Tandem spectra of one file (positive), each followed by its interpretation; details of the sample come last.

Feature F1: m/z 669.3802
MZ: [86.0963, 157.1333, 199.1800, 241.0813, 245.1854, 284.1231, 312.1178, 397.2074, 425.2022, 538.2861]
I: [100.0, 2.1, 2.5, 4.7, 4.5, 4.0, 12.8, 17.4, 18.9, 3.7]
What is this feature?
Likely formula C31H52N6O10 ([M+H]+, ion C31H53N6O10+). Estimated probability 0.74. Elutes at 3.0 min.
Peak assignments: 86.0963 = C5H12N+ | 241.0813 = C10H13N2O5+ | 245.1854 = C12H25N2O3+ | 312.1178 = C13H18N3O6+ | 425.2022 = C19H29N4O7+

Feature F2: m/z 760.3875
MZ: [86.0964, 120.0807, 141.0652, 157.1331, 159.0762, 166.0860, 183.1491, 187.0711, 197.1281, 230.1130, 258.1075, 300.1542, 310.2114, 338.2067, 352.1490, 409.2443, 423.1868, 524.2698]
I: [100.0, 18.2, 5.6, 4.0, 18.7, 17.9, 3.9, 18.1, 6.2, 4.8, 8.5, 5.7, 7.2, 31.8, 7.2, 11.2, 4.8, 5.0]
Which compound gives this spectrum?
Fragments with one fitting formula: 159.0762 C6H11N2O3+, 141.0652 C6H9N2O2+, 120.0807 C8H10N+, 86.0964 C5H12N+. Formula: undetermined. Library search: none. Elutes at 3.0 min.

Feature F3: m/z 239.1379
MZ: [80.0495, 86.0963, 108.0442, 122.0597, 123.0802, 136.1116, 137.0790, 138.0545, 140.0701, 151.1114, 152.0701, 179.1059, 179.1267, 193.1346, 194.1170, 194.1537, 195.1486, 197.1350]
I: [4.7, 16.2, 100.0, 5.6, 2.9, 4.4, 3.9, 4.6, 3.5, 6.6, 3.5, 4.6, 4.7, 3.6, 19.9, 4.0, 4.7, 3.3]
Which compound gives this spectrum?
Ion formula probably C12H19N2O3+. Likely class: Carboxylic acids and derivatives. Estimated probability 0.82. Elutes at 3.2 min.
Peak assignments: 80.0495 = C5H6N+ | 86.0963 = C5H12N+ | 108.0442 = C6H6NO+ | 122.0597 = C7H8NO+ | 136.1116 = C9H14N+ | 138.0545 = C7H8NO2+ | 151.1114 = C10H15O+ loss of C2H4N2O2 | 179.1059 = C11H15O2+ loss of CH4N2O | 194.1170 = C11H16NO2+ loss of CH3NO | 195.1486 = C11H19N2O+ loss of CO2

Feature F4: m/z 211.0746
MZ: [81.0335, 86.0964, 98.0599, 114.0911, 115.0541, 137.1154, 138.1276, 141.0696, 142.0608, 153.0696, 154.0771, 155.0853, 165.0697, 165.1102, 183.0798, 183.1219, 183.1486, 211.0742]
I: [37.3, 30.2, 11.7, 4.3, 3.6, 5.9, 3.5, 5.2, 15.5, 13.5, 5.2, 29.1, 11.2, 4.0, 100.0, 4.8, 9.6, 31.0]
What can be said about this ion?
Losses from the precursor: CO to 183.0798, CH2O2 to 165.0697. Fragments with one fitting formula: 155.0853 C12H11+, 141.0696 C11H9+, 86.0964 C5H12N+, 81.0335 C5H5O+. Formula: undetermined. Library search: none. Elutes at 3.2 min.

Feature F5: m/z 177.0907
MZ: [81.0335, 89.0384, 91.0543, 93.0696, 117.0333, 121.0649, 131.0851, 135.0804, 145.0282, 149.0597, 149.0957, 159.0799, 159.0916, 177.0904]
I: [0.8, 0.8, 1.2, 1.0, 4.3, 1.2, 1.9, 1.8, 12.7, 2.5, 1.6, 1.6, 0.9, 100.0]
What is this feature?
The ion is C11H13O2+. Estimated probability 0.99. Elutes at 3.6 min.
Peak assignments: 81.0335 = C5H5O+ loss of C6H8O | 89.0384 = C7H5+ loss of C4H8O2 | 91.0543 = C7H7+ loss of C4H6O2 | 93.0696 = C7H9+ loss of C4H4O2 | 117.0333 = C8H5O+ loss of C3H8O | 121.0649 = C8H9O+ loss of C3H4O | 131.0851 = C10H11+ loss of CH2O2 | 135.0804 = C9H11O+ loss of C2H2O | 149.0597 = C9H9O2+ loss of C2H4 | 149.0957 = C10H13O+ loss of CO | 159.0799 = C11H11O+ loss of H2O | 177.0904 = precursor

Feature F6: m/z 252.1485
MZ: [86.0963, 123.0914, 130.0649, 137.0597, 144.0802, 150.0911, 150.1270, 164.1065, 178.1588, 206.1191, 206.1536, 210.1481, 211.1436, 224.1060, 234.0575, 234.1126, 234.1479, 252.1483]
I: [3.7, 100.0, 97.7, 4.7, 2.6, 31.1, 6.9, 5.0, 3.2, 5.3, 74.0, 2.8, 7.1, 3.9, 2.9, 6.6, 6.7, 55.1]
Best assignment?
Ion formula probably C16H18N3+. The call may need more than this one scan. Estimated probability 0.63. Elutes at 3.7 min.
Peak assignments: 123.0914 = C7H11N2+ | 130.0649 = C9H8N+ | 252.1483 = precursor

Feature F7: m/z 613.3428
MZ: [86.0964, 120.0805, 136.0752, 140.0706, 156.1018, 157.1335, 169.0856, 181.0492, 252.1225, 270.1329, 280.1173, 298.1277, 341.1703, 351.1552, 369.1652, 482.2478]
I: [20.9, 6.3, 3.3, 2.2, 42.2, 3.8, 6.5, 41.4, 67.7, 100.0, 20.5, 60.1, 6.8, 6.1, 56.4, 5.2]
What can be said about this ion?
Fragments with one fitting formula: 156.1018 C8H14NO2+, 120.0805 C8H10N+, 86.0964 C5H12N+. Tentative formulas, best first: C29H49N4O10+ 0.15. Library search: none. Elutes at 3.8 min.

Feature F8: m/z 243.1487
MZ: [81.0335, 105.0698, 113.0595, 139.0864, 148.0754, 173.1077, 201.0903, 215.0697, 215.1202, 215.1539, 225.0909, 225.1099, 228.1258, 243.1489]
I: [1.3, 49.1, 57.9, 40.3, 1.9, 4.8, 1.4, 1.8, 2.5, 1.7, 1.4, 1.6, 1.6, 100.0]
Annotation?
The ion is C15H19N2O+. Estimated probability 1.00. Elutes at 3.9 min.
Peak assignments: 105.0698 = C8H9+ | 139.0864 = C7H11N2O+ | 173.1077 = C11H13N2+ loss of C4H6O | 243.1489 = precursor

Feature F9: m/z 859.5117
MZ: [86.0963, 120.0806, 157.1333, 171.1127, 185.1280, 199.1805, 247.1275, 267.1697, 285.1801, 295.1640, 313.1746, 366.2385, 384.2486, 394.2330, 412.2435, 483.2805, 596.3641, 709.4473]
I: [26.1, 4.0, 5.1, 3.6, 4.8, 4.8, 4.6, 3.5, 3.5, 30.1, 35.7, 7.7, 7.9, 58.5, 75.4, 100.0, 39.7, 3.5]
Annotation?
Fragments with one fitting formula: 157.1333 C8H17N2O+, 86.0963 C5H12N+. Formula: undetermined. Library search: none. Elutes at 4.0 min.

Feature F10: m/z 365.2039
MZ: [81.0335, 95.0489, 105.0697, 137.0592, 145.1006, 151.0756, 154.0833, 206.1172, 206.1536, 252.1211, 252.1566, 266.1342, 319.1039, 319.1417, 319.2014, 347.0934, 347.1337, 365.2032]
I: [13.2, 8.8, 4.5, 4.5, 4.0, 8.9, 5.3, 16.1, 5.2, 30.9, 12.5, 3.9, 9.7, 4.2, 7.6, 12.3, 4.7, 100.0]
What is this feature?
Likely formula C17H30N2O5 ([M+Na]+, ion C17H30N2NaO5+). Likely class: Carboxylic acids and derivatives. This ion alone may not settle the call. Estimated probability 0.90. Elutes at 4.0 min.
Peak assignments: 81.0335 = C5H5O+ | 95.0489 = C6H7O+ | 105.0697 = C8H9+ | 137.0592 = C8H9O2+ | 145.1006 = C11H13+ | 151.0756 = C9H11O2+ | 154.0833 = C6H13NNaO2+ | 206.1172 = C12H16NO2+ | 206.1536 = C13H20NO+ | 252.1566 = C12H23NNaO3+ | 365.2032 = precursor

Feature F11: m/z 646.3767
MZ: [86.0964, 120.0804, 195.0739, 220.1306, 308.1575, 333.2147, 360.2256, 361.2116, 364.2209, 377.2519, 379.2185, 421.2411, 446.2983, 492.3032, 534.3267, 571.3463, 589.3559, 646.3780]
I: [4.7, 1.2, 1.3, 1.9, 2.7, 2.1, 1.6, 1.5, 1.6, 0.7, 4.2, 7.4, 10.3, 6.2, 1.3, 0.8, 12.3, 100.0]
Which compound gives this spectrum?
Ion formula probably C31H53N5NaO8+. Estimated probability 0.71. Elutes at 4.3 min.
Peak assignments: 86.0964 = C5H12N+ | 120.0804 = C8H10N+ | 195.0739 = C7H12N2NaO3+ | 220.1306 = C11H19NNaO2+ | 308.1575 = C13H23N3NaO4+ | 333.2147 = C17H30N2NaO3+ | 360.2256 = C18H31N3NaO3+ | 361.2116 = C20H29N2O4+ | 421.2411 = C19H34N4NaO5+ | 446.2983 = C23H41N3NaO4+ | 571.3463 = C29H48N4NaO6+ loss of C2H5NO2 | 589.3559 = C29H50N4NaO7+ loss of C2H3NO | 646.3780 = precursor

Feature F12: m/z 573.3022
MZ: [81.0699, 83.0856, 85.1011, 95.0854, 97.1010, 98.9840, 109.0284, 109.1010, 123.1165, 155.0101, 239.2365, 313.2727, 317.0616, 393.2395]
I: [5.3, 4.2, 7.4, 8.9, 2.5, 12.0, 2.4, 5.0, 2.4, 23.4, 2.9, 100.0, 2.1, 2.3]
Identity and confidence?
Likely the lipid LPI 16:0 (C25H49O12P, [M+H]+). Estimated probability 0.77. Elutes at 4.9 min.
Peak assignments: 81.0699 = C6H9+ | 83.0856 = C6H11+ | 85.1011 = C6H13+ | 95.0854 = C7H11+ | 98.9840 = H4O4P+ | 109.1010 = C8H13+ | 155.0101 = C3H8O5P+ | 313.2727 = C19H37O3+

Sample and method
Mass spectrometer: Q Exactive
Study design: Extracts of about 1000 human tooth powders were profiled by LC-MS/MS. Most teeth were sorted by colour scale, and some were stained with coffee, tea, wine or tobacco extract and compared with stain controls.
Material: coffee stain extract
Extract: methanol-water (1:1)
Run type: standard
Method: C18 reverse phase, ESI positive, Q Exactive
Study: phase2 1000 teeth
Keywords: Teeth, Stains
